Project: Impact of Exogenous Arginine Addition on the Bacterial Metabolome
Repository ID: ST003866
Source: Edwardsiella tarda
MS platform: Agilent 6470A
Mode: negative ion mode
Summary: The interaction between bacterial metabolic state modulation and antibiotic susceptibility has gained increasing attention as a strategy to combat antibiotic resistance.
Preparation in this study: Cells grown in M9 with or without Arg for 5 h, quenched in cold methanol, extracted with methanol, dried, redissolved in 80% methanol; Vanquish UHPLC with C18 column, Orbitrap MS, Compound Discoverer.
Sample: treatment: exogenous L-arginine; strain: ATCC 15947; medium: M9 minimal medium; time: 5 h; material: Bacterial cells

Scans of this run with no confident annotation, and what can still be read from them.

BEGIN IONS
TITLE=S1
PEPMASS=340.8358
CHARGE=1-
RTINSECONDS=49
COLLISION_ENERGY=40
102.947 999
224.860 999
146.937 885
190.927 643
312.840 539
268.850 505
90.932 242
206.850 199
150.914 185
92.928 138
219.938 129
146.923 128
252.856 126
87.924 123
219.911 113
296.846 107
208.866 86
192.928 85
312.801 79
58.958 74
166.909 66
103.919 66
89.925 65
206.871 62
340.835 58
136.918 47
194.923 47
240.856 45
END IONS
Likely inorganic or metal-containing ion. (p = 0.80) The spectrum may be mixed.

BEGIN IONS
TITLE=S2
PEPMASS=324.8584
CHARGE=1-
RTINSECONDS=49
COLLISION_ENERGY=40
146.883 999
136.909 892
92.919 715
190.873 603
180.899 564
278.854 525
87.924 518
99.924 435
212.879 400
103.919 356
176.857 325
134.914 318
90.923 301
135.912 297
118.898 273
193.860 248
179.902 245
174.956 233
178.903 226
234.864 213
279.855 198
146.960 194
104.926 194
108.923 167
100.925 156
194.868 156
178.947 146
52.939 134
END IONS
Likely inorganic or metal-containing ion. (p = 0.80) The spectrum may be mixed.

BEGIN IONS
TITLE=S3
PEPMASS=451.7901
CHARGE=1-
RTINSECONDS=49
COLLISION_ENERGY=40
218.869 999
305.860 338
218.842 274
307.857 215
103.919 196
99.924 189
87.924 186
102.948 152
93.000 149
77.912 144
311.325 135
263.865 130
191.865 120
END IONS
Likely inorganic or metal-containing ion. (p = 0.65)

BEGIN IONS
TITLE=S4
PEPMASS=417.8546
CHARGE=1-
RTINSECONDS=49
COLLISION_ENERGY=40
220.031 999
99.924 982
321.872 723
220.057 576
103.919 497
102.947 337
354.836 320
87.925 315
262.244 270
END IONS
Likely inorganic or metal-containing ion. (p = 0.65)

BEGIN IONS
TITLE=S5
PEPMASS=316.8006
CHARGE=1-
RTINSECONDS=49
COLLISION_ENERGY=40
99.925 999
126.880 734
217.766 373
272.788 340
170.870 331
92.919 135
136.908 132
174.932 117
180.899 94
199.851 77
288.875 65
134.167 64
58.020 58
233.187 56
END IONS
Likely inorganic or metal-containing ion. (p = 0.80) The spectrum may be mixed.

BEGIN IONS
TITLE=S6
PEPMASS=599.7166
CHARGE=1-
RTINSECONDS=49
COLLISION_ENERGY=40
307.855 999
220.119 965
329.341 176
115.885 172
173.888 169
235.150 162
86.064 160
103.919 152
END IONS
Likely inorganic or metal-containing ion. This scan alone may not settle the call. (p = 0.78)

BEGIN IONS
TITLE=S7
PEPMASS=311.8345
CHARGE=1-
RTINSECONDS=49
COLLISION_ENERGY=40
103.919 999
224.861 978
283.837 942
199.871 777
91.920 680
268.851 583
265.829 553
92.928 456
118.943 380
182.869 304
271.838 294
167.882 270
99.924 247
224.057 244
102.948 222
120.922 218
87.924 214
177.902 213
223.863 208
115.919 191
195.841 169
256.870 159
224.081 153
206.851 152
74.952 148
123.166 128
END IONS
Likely inorganic or metal-containing ion. (p = 0.80) The spectrum may be mixed.

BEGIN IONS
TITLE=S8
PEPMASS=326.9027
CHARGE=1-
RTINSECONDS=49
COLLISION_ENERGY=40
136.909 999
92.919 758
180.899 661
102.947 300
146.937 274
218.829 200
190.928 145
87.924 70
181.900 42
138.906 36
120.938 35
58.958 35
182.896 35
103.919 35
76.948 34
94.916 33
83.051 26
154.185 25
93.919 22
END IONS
Likely inorganic or metal-containing ion. (p = 0.80) The spectrum may be mixed.

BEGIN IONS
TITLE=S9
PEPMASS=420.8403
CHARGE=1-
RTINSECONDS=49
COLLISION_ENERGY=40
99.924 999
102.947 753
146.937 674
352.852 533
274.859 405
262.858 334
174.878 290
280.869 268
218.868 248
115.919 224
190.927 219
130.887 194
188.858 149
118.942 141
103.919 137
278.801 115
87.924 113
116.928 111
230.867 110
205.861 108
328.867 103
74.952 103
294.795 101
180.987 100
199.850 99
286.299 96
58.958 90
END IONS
Likely inorganic or metal-containing ion. (p = 0.80)

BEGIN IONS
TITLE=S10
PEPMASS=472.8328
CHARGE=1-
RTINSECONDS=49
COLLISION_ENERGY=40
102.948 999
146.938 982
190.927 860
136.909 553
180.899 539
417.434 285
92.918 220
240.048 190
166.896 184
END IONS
Likely inorganic or metal-containing ion. (p = 0.80)

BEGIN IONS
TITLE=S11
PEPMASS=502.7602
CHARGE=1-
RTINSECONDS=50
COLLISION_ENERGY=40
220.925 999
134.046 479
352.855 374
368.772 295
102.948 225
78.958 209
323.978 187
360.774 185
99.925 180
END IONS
Likely inorganic or metal-containing ion. (p = 0.65) The spectrum may be mixed.

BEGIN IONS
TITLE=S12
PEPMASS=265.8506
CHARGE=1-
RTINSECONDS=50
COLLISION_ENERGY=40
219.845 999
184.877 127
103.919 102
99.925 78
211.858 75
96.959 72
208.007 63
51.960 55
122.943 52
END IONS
Likely inorganic or metal-containing ion. (p = 0.80)

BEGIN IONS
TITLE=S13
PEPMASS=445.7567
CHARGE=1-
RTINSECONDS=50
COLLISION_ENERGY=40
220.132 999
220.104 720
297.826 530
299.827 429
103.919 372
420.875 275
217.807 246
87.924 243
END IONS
Likely inorganic or metal-containing ion. (p = 0.65)

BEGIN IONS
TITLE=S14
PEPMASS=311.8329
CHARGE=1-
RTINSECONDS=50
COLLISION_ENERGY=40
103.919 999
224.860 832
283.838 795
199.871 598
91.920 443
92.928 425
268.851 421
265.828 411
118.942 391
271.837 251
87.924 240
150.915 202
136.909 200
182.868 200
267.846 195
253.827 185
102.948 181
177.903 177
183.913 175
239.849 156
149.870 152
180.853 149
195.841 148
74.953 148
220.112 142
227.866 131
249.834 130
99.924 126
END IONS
Likely inorganic or metal-containing ion. (p = 0.80) The spectrum may be mixed.

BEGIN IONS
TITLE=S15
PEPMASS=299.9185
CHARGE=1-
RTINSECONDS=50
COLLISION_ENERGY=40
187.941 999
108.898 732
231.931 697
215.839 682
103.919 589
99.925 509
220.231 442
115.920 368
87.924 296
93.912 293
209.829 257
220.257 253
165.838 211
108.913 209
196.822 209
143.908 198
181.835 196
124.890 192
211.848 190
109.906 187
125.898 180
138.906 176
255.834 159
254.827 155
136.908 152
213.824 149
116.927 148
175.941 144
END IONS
Likely inorganic or metal-containing ion. (p = 0.80)

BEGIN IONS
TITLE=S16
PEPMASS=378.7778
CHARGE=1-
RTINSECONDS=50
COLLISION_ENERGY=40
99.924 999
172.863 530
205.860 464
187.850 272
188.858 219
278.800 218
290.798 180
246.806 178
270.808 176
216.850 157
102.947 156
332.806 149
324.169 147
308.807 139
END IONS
Likely inorganic or metal-containing ion. (p = 0.80) The spectrum may be mixed.

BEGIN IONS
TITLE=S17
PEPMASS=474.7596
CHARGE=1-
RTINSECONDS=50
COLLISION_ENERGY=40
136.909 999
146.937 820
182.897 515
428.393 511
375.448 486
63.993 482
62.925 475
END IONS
Likely inorganic or metal-containing ion. (p = 0.65) The spectrum may be mixed.

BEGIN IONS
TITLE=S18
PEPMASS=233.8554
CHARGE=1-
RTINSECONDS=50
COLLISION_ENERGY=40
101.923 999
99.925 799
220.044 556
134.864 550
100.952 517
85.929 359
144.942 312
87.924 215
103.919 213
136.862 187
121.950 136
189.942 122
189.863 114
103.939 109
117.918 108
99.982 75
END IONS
Likely inorganic or metal-containing ion. (p = 0.80) The spectrum may be mixed.

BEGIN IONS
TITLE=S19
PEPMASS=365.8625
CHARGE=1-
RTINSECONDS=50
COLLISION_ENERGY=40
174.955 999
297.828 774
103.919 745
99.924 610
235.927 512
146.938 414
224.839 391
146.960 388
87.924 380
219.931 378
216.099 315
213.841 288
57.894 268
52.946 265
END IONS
Likely inorganic or metal-containing ion. (p = 0.80) The spectrum may be mixed.
